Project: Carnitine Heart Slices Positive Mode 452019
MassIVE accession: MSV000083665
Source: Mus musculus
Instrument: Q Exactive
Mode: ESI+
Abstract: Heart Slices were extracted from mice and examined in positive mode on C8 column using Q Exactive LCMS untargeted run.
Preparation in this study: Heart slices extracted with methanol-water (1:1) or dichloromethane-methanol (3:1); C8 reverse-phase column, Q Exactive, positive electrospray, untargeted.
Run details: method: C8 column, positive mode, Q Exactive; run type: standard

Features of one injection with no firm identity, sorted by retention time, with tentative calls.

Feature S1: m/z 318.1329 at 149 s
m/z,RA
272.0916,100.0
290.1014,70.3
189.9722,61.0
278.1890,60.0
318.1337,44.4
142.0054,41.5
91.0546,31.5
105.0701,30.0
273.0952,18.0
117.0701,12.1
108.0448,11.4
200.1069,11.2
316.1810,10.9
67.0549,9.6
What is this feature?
Neutral losses: C2H4 to 290.1014, C2H6O to 272.0916. Fragments with one fitting formula: 117.0701 C9H9+, 108.0448 C6H6NO+, 105.0701 C8H9+, 91.0546 C7H7+. No formula scored well. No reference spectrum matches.

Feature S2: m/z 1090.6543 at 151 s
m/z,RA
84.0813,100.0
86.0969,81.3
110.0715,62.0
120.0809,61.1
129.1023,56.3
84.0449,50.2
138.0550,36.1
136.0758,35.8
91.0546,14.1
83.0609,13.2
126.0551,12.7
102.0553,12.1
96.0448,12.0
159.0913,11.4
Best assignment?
Fragments with one fitting formula: 138.0550 C7H8NO2+, 136.0758 C8H10NO+, 129.1023 C6H13N2O+, 126.0551 C6H8NO2+, 120.0809 C8H10N+, 110.0715 C5H8N3+, 102.0553 C4H8NO2+, 96.0448 C5H6NO+, 91.0546 C7H7+, 86.0969 C5H12N+, 84.0813 C5H10N+, 84.0449 C4H6NO+, 83.0609 C4H7N2+. No formula scored well. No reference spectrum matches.

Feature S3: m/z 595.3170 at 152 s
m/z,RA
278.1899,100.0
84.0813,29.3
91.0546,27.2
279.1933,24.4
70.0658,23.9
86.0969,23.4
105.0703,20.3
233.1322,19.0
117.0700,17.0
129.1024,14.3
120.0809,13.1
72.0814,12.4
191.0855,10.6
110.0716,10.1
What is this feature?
Fragments with one fitting formula: 129.1024 C6H13N2O+, 120.0809 C8H10N+, 117.0700 C9H9+, 110.0716 C5H8N3+, 105.0703 C8H9+, 91.0546 C7H7+, 86.0969 C5H12N+, 84.0813 C5H10N+. No formula scored well. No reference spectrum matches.

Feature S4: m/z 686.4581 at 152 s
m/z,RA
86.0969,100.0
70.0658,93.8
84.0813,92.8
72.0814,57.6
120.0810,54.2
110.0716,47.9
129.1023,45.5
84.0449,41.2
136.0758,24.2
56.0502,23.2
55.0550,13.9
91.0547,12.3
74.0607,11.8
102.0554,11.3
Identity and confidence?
Fragments with one fitting formula: 136.0758 C8H10NO+, 129.1023 C6H13N2O+, 120.0810 C8H10N+, 110.0716 C5H8N3+, 102.0554 C4H8NO2+, 91.0547 C7H7+, 86.0969 C5H12N+, 84.0813 C5H10N+, 84.0449 C4H6NO+. No formula scored well. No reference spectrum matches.

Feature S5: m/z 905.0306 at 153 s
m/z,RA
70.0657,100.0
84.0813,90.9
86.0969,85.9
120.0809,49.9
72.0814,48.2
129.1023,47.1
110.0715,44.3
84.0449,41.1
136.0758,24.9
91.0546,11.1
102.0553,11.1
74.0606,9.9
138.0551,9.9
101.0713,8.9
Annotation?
Fragments with one fitting formula: 138.0551 C7H8NO2+, 136.0758 C8H10NO+, 129.1023 C6H13N2O+, 120.0809 C8H10N+, 110.0715 C5H8N3+, 102.0553 C4H8NO2+, 101.0713 C4H9N2O+, 91.0546 C7H7+, 86.0969 C5H12N+, 84.0813 C5H10N+, 84.0449 C4H6NO+. No formula scored well. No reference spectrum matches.

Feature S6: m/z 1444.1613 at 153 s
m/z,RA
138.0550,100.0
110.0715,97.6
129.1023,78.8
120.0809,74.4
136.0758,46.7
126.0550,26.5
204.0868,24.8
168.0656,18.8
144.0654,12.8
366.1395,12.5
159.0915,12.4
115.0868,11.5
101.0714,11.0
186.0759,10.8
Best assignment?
Fragments with one fitting formula: 168.0656 C8H10NO3+, 159.0915 C10H11N2+, 144.0654 C6H10NO3+, 138.0550 C7H8NO2+, 136.0758 C8H10NO+, 129.1023 C6H13N2O+, 126.0550 C6H8NO2+, 120.0809 C8H10N+, 115.0868 C5H11N2O+, 110.0715 C5H8N3+, 101.0714 C4H9N2O+. No formula scored well. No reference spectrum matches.

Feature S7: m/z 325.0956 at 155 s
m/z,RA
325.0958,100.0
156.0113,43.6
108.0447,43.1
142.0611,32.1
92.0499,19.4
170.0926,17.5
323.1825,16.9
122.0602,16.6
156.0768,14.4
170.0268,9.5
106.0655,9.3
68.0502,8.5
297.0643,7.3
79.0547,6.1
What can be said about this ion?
Likely formula C13H16N4O4S ([M+H]+, ion C13H17N4O4S+). Likely class: Benzene and substituted derivatives. A better scan would help confirm this.
Peak assignments: 68.0502 C4H6N+; 79.0547 C6H7+; 92.0499 C6H6N+; 106.0655 C7H8N+; 108.0447 C6H6NO+; 122.0602 C7H8NO+; 142.0611 C5H8N3O2+; 156.0113 C6H6NO2S+; 156.0768 C6H10N3O2+; 170.0268 C7H8NO2S+; 170.0926 C7H12N3O2+; 325.0958 C13H17N4O4S+ (precursor)

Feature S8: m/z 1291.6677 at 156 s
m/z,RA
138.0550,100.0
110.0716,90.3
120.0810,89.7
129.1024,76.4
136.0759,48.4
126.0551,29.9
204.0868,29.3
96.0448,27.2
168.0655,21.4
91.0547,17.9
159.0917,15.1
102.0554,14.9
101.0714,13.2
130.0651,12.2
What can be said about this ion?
Fragments with one fitting formula: 168.0655 C8H10NO3+, 159.0917 C10H11N2+, 138.0550 C7H8NO2+, 136.0759 C8H10NO+, 130.0651 C9H8N+, 129.1024 C6H13N2O+, 126.0551 C6H8NO2+, 120.0810 C8H10N+, 110.0716 C5H8N3+, 102.0554 C4H8NO2+, 101.0714 C4H9N2O+, 96.0448 C5H6NO+, 91.0547 C7H7+. No formula scored well. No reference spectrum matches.

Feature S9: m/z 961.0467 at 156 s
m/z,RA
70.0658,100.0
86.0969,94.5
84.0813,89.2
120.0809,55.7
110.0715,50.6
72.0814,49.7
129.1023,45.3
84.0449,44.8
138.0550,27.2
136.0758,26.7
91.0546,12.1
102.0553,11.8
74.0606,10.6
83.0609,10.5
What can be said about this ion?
Fragments with one fitting formula: 138.0550 C7H8NO2+, 136.0758 C8H10NO+, 129.1023 C6H13N2O+, 120.0809 C8H10N+, 110.0715 C5H8N3+, 102.0553 C4H8NO2+, 91.0546 C7H7+, 86.0969 C5H12N+, 84.0813 C5H10N+, 84.0449 C4H6NO+, 83.0609 C4H7N2+. No formula scored well. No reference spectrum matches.

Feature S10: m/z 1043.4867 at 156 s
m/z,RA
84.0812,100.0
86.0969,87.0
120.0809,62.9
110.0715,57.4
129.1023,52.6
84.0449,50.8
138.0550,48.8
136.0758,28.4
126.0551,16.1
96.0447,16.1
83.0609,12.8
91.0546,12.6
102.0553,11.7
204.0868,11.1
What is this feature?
Fragments with one fitting formula: 138.0550 C7H8NO2+, 136.0758 C8H10NO+, 129.1023 C6H13N2O+, 126.0551 C6H8NO2+, 120.0809 C8H10N+, 110.0715 C5H8N3+, 102.0553 C4H8NO2+, 96.0447 C5H6NO+, 91.0546 C7H7+, 86.0969 C5H12N+, 84.0812 C5H10N+, 84.0449 C4H6NO+, 83.0609 C4H7N2+. No formula scored well. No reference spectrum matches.

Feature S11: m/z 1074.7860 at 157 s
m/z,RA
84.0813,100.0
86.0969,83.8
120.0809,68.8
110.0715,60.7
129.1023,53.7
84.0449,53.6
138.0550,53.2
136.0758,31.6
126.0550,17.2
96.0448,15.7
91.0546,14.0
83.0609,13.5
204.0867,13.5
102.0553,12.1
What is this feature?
Fragments with one fitting formula: 138.0550 C7H8NO2+, 136.0758 C8H10NO+, 129.1023 C6H13N2O+, 126.0550 C6H8NO2+, 120.0809 C8H10N+, 110.0715 C5H8N3+, 102.0553 C4H8NO2+, 96.0448 C5H6NO+, 91.0546 C7H7+, 86.0969 C5H12N+, 84.0813 C5H10N+, 84.0449 C4H6NO+, 83.0609 C4H7N2+. No formula scored well. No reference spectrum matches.

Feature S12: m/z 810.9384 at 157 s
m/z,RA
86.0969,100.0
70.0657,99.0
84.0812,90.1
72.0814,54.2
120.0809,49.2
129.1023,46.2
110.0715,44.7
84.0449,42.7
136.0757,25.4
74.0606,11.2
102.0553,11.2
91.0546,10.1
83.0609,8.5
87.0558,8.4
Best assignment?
Fragments with one fitting formula: 136.0757 C8H10NO+, 129.1023 C6H13N2O+, 120.0809 C8H10N+, 110.0715 C5H8N3+, 102.0553 C4H8NO2+, 91.0546 C7H7+, 87.0558 C3H7N2O+, 86.0969 C5H12N+, 84.0812 C5H10N+, 84.0449 C4H6NO+, 83.0609 C4H7N2+. No formula scored well. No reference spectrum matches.

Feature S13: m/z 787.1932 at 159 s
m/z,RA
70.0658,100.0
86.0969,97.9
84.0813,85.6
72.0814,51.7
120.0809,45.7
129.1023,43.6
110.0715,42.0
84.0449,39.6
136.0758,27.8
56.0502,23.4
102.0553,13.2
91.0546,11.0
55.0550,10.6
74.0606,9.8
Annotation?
Fragments with one fitting formula: 136.0758 C8H10NO+, 129.1023 C6H13N2O+, 120.0809 C8H10N+, 110.0715 C5H8N3+, 102.0553 C4H8NO2+, 91.0546 C7H7+, 86.0969 C5H12N+, 84.0813 C5H10N+, 84.0449 C4H6NO+. No formula scored well. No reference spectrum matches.

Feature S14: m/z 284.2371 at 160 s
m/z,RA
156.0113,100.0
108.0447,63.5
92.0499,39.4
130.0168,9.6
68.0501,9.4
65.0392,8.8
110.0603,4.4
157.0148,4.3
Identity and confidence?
Fragments with one fitting formula: 92.0499 C6H6N+. No formula scored well. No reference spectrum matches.

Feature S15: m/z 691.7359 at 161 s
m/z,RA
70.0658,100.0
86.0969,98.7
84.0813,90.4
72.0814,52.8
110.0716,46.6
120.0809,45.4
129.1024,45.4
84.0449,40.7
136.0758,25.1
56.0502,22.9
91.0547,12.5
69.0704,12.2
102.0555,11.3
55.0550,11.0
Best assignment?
Fragments with one fitting formula: 136.0758 C8H10NO+, 129.1024 C6H13N2O+, 120.0809 C8H10N+, 110.0716 C5H8N3+, 102.0555 C4H8NO2+, 91.0547 C7H7+, 86.0969 C5H12N+, 84.0813 C5H10N+, 84.0449 C4H6NO+. No formula scored well. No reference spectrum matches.
